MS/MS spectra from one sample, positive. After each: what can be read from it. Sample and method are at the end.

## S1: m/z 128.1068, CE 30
55.0551 29 C4H7+ (loss of C3H7NO)
82.0656 100 C5H8N+ (loss of C2H6O)
83.0861 30 C6H11+ (loss of CH3NO)
100.0759 39 C5H10NO+ (loss of C2H4)
115.1185 24
Call: Ion C7H14NO+, likely [M+H]+ of C7H13NO; structure open. Confidence 0.74. Elutes at 27.4 min.

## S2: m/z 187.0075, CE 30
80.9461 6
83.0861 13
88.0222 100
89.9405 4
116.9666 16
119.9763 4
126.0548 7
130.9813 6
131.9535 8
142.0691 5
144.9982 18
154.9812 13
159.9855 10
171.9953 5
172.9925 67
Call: No confident formula. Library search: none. The spectrum may be mixed. Elutes at 27.4 min.

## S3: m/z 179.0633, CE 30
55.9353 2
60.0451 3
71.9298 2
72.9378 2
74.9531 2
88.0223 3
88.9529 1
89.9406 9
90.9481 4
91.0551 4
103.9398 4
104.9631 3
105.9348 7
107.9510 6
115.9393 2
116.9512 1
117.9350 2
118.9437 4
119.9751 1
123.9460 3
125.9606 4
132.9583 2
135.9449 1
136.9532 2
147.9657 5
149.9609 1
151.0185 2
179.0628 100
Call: Likely inorganic or metal-containing ion. Confidence 0.80. Elutes at 27.4 min.

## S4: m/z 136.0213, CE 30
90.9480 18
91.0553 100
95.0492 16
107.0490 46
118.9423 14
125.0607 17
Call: Ion formula probably C7H6NS+. A better scan would help confirm this. Elutes at 27.4 min.

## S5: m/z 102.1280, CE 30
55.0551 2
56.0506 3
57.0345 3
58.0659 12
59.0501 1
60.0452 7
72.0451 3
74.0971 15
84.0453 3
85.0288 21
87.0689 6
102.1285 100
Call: Ion C6H16N+, likely [M+H]+ of C6H15N; structure open. Elutes at 27.5 min.

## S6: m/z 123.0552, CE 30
80.0503 9 C5H6N+ (loss of HNCO)
81.0706 2
90.9036 2
95.0492 5
96.0449 3 C5H6NO+ (loss of HCN)
113.0191 1
123.0556 100 precursor
Call: Tentatively Nicotinamide, NC(=O)c1cccnc1 (C6H6N2O, [M+H]+). Class: Pyridines and derivatives. Confidence 0.55. Elutes at 27.5 min.
Structure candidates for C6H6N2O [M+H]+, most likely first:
- Nicotinamide, NC(=O)c1cccnc1: 55%
- Isonicotinamide, NC(=O)c1ccncc1: 5%
- something else: 40%

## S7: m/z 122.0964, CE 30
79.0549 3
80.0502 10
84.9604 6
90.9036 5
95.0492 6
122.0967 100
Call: Ion formula probably C8H12N+. Elutes at 27.5 min.

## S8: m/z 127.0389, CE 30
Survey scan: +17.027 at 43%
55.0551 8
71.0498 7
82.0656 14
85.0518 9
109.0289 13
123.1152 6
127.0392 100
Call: Ion formula probably C6H7O3+. Elutes at 27.5 min.

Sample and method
Source: Homo sapiens
Acquired on: Agilent 6545 QTOF
Genotype: KDM2B knockdown (shKDM2B)
Strain: MDA-MB-231
Extract: 80% methanol
Material: breast cancer cells
Run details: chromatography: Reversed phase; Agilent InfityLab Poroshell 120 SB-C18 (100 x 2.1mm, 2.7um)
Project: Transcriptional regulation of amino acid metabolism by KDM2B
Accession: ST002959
